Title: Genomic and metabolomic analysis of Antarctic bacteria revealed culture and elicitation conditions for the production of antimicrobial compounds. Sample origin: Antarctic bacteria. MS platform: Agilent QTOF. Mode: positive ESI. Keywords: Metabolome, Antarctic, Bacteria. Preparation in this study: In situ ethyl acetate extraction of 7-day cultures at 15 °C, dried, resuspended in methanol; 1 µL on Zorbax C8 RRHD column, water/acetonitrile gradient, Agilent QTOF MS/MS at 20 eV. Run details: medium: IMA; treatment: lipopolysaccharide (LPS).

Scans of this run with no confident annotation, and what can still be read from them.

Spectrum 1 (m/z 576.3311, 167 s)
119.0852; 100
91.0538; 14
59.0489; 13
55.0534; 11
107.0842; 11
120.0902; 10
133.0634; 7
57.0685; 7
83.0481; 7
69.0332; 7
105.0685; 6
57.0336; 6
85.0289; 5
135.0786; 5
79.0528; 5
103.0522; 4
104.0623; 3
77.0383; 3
Fragments with one fitting formula: 85.0289 C4H5O2+, 59.0489 C3H7O+, 57.0685 C4H9+, 57.0336 C3H5O+, 55.0534 C4H7+. Formula: undetermined. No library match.

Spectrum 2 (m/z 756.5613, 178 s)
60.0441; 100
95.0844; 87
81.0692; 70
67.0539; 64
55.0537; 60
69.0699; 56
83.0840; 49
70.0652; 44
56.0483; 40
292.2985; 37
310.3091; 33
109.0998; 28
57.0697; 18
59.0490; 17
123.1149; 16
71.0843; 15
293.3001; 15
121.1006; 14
Fragments with one fitting formula: 83.0840 C6H11+, 71.0843 C5H11+, 70.0652 C4H8N+, 69.0699 C5H9+, 60.0441 C2H6NO+, 59.0490 C3H7O+, 57.0697 C4H9+, 56.0483 C3H6N+, 55.0537 C4H7+. Formula candidates: C42H78NO10+ (97% of fragment height). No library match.

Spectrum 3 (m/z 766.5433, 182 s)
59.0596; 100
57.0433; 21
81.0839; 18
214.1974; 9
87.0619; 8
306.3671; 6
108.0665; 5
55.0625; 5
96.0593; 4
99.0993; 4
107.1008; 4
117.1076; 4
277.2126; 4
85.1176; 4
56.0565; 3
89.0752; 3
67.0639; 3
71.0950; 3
Fragments with one fitting formula: 59.0596 C2H7N2+, 57.0433 C2H5N2+. Formula: undetermined. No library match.

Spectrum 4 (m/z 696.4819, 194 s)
105.0692; 100 C8H9+
57.0686; 21 C4H9+
119.0855; 20 C9H11+
55.0529; 13 C4H7+
69.0331; 12 C4H5O+
77.0382; 12 C6H5+
111.0435; 9 C6H7O2+
86.0958; 8 C5H12N+
71.0851; 8 C5H11+
95.0884; 8
88.1123; 8 C5H14N+
121.0624; 8
79.0538; 7 C6H7+
81.0685; 7 C6H9+
81.0327; 6 C5H5O+
129.0524; 6
107.0853; 5 C8H11+
93.0676; 5
Ion formula probably C42H66NO7+.
